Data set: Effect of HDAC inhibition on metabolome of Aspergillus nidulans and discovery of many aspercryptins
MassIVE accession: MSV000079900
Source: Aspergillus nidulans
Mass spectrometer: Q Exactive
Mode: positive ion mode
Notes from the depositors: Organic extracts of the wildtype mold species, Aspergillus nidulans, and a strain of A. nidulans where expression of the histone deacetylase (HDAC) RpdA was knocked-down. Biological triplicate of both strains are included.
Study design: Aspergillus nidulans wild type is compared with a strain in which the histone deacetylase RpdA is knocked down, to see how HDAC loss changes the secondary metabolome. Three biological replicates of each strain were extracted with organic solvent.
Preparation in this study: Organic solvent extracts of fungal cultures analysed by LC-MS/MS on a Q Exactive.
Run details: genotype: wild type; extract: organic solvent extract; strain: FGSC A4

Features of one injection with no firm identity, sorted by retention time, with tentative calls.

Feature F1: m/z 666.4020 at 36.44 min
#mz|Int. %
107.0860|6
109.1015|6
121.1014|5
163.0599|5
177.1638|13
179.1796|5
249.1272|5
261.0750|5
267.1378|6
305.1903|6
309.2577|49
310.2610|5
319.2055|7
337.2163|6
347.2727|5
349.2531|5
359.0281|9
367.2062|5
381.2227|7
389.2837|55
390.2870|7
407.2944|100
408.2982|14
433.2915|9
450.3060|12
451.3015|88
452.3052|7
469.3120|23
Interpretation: Best ion formula, uncertain: C30H61NNaO13+. This ion alone may not settle the call.

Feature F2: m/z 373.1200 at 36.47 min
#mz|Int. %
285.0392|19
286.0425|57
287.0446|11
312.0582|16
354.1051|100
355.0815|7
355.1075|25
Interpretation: Best ion formula, uncertain: C20H19O7+. The selected precursor is its M+2 isotope peak.

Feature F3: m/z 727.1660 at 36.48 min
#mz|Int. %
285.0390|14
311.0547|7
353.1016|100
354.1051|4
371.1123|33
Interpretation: Tentative formulas, best first: C38H31O15+ (94% of fragment height); C31H36O18P+ (100% of fragment height). Top candidate: [M+H]+ of C38H30O15. Assuming C38H31O15+: peaks explained: 371.1123 C20H19O7+, 353.1016 C20H17O6+, 311.0547 C17H11O6+, 285.0390 C15H9O6+. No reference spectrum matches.

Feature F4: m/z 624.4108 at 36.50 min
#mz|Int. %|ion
111.0808|30|C7H11O+
113.0965|10|C7H13O+
131.0857|13|C10H11+
147.1169|19|C11H15+
149.1326|19|C11H17+
161.1326|11|C12H17+
163.1481|12|C12H19+
165.1275|89|C11H17O+
173.1325|11|C13H17+
185.1283|8|
191.1431|17|C13H19O+
203.1432|6|C14H19O+
217.1587|14|C15H21O+
231.1745|13|C16H23O+
234.1124|6|C13H16NO3+
241.1585|9|C17H21O+
243.1743|10|C17H23O+
252.1594|100|C14H22NO3+
257.1899|9|C18H25O+
267.1743|10|C19H23O+
269.1902|6|C19H25O+
285.1850|15|C19H25O2+
287.2000|6|
297.2215|7|C21H29O+
351.2279|58|
391.2994|36|
409.3099|30|
464.3121|17|
Interpretation: Best ion formula, uncertain: C34H58NO9+. Confidence 0.65.

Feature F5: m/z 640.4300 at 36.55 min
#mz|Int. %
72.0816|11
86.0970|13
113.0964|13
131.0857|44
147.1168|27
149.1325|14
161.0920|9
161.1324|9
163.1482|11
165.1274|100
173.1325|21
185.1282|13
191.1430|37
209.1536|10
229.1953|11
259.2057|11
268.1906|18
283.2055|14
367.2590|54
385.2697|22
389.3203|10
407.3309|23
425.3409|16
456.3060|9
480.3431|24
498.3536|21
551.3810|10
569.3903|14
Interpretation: Fragments with one fitting formula: 173.1325 C13H17+, 163.1482 C12H19+, 161.1324 C12H17+, 161.0920 C6H13N2O3+, 149.1325 C11H17+, 147.1168 C11H15+, 131.0857 C10H11+, 113.0964 C7H13O+, 86.0970 C5H12N+, 72.0816 C4H10N+. No formula scored well. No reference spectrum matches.

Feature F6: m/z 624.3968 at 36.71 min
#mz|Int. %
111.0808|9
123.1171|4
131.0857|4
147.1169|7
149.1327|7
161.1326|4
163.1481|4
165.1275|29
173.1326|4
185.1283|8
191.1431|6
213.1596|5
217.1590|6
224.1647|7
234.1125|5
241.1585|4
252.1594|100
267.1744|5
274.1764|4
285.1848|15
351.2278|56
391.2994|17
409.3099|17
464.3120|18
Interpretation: Fragments with one fitting formula: 149.1327 C11H17+, 147.1169 C11H15+, 111.0808 C7H11O+. No formula scored well. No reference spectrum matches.

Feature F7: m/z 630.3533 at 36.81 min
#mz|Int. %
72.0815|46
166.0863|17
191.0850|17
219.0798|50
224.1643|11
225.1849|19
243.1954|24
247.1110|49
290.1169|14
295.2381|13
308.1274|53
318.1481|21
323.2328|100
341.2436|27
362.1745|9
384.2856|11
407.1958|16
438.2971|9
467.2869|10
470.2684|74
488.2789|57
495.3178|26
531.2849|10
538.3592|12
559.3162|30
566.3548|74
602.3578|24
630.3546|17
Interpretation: Fragments with one fitting formula: 72.0815 C4H10N+. No formula scored well. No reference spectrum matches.

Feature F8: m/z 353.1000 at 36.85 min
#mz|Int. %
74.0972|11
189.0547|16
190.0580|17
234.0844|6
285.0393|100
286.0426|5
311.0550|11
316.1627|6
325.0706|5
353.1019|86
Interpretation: Precursor loses C3H6 to 311.0550. Fragments with one fitting formula: 74.0972 C4H12N+. No formula scored well. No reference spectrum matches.
